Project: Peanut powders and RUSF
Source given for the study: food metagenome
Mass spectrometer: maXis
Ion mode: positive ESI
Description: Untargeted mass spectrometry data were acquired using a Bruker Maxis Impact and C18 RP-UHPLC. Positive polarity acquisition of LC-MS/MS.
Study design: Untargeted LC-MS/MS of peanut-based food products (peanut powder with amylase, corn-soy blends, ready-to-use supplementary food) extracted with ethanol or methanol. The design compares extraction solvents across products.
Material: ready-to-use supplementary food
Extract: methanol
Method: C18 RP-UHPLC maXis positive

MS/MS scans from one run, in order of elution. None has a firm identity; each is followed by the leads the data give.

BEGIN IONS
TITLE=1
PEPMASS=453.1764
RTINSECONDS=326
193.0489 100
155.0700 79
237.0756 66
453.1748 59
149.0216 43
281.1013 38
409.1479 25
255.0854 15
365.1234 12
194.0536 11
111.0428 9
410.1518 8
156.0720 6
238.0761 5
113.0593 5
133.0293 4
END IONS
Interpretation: [M+H]+ of C22H28O10; a weak lead is O=C1CCCCC(=O)OCCOCCOC(=O)c2cccc(c2)C(=O)OCCOCCO1 or something close to it.
Structure candidates for C22H28O10 [M+H]+, most likely first: O=C1CCCCC(=O)OCCOCCOC(=O)c2ccccc2C(=O)OCCOCCO1: 0.30 | O=C1CCCCC(=O)OCCOCCOC(=O)c2cccc(c2)C(=O)OCCOCCO1: 0.23 | O=C1CCCCC(=O)OCCOCCOC(=O)c2ccc(cc2)C(=O)OCCOCCO1 (in silico): 0.03 | not listed: 0.44
Annotated peaks: 453.1748 C22H29O10+ (precursor) | 409.1479 C20H25O9+ loss of C2H4O | 365.1234 C18H21O8+ loss of C4H8O2 | 281.1013 C14H17O6+ | 255.0854 C12H15O6+ | 237.0756 C12H13O5+ | 193.0489 C10H9O4+ | 155.0700 C8H11O3+ | 149.0216 C8H5O3+ | 113.0593 C6H9O2+ | 111.0428 C6H7O2+

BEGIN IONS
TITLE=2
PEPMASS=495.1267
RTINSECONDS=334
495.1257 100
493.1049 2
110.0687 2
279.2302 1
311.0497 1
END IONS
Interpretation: Ion formula C24H24NaO10+; adduct and structure open. This ion alone may not settle the call.

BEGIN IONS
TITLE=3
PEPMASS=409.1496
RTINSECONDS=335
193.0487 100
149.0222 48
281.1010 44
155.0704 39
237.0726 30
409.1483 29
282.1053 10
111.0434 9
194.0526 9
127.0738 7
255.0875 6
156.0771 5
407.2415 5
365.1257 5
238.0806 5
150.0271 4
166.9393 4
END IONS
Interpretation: [M+H]+ of C20H24O9; a weak lead is O=C1CCCCC(=O)OCCOC(=O)c2ccccc2C(=O)OCCOCCO1 or something close to it.
Structure candidates for C20H24O9 [M+H]+, most likely first: O=C1CCCCC(=O)OCCOC(=O)c2ccccc2C(=O)OCCOCCO1: 0.18 | O=C1CCCCC(=O)OCCOC(=O)c2cccc(c2)C(=O)OCCOCCO1: 0.11 | not listed: 0.71
Annotated peaks: 409.1483 C20H25O9+ (precursor) | 281.1010 C14H17O6+ | 193.0487 C10H9O4+ | 155.0704 C8H11O3+ | 149.0222 C8H5O3+ | 127.0738 C7H11O2+ | 111.0434 C6H7O2+

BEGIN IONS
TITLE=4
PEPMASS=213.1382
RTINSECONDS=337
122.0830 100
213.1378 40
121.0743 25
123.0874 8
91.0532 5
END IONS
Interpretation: Best ion formula, uncertain: C14H17N2+. This spectrum alone may not be enough to confirm it.
Annotated peaks: 213.1378 C14H17N2+ (precursor) | 122.0830 C7H10N2+• | 91.0532 C7H7+

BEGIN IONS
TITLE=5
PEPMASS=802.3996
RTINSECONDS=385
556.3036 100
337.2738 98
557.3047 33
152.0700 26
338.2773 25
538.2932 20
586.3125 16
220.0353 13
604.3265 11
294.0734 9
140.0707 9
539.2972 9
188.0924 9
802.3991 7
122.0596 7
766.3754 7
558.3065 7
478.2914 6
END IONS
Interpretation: Low-mass fragments fit 140.0707 C7H10NO2+, 122.0596 C7H8NO+. No confident formula. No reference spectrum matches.

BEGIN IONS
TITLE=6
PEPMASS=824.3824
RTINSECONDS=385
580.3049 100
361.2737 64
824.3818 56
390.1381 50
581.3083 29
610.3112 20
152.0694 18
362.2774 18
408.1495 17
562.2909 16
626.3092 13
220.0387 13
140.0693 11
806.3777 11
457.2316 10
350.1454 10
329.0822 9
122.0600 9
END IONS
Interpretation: Low-mass fragments fit 122.0600 C7H8NO+. No confident formula. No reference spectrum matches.

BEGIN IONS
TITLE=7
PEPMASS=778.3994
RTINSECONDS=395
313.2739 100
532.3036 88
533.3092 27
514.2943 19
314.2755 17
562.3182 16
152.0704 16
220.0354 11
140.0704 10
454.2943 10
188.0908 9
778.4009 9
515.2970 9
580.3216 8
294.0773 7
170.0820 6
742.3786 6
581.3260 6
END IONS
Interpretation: Low-mass fragments fit 152.0704 C8H10NO2+, 140.0704 C7H10NO2+. No confident formula. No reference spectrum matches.

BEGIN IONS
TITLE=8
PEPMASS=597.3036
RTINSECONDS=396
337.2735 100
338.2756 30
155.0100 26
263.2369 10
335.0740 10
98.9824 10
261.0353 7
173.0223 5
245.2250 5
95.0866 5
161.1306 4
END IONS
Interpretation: Tentatively the lipid LPI 18:2 (C27H49O12P, [M+H]+).
Annotated peaks: 337.2735 C21H37O3+ | 335.0740 C9H20O11P+ | 263.2369 C18H31O+ | 261.0353 C6H14O9P+ | 245.2250 C18H29+ | 155.0100 C3H8O5P+

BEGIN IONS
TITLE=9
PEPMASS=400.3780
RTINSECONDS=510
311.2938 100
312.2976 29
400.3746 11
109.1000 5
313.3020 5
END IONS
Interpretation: [M]+ of C24H50NO3; a weak lead is 2-hydroxyethyl-dimethyl-(2-octadecanoyloxyethyl)azanium, CCCCCCCCCCCCCCCCCC(=O)OCC[N+](C)(C)CCO or something close to it.
Structure candidates for C24H50NO3 [M]+, most likely first: 2-hydroxyethyl-dimethyl-(2-octadecanoyloxyethyl)azanium, CCCCCCCCCCCCCCCCCC(=O)OCC[N+](C)(C)CCO: 0.59 | not listed: 0.41
Annotated peaks: 400.3746 C24H50NO3+ (precursor) | 311.2938 C20H39O2+ loss of C4H11NO | 109.1000 C8H13+

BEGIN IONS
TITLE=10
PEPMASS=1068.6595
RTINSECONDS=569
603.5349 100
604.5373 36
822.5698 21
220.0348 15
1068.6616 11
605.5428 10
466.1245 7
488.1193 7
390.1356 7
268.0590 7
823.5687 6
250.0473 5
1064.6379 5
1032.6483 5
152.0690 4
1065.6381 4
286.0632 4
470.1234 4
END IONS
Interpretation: Ion C53H99NO18P+, likely [M+H]+ of C53H98NO18P; structure open.
Structure candidates for C53H98NO18P [M+H]+, most likely first: CCCCCCCCC=CCCCCCCCC(=O)OCC(COP(=O)(O)OCCNCC1(O)OCC(O)C(OC2OC(CO)C(O)C(O)C2O)C1O)OC(=O)CCCCCCCC=CCCCCCCCC (in silico): 0.13 | not listed: 0.87
Annotated peaks: 1068.6616 C53H99NO18P+ (precursor) | 603.5349 C39H71O4+ | 268.0590 C15H10NO4+ | 220.0348 C7H11NO5P+ | 152.0690 C8H10NO2+

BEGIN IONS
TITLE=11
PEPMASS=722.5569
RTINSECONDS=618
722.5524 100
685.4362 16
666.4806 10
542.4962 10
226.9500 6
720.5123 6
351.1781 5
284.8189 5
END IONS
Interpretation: Ion formula C40H77NNaO8+; adduct and structure open. This ion alone may not settle the call.

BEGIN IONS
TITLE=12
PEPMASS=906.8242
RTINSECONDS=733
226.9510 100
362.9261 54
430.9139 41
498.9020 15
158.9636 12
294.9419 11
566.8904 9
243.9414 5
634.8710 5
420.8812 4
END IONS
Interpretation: Reads as salt cluster ion (C13H13O26Na14+).

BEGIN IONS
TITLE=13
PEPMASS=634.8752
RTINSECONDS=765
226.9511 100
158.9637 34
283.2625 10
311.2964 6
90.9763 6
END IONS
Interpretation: Reads as inorganic or metal-containing ion.

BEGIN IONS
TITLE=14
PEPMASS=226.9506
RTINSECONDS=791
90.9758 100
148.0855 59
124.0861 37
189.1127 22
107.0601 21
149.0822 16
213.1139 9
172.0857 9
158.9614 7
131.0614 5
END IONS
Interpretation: No confident formula. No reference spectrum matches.
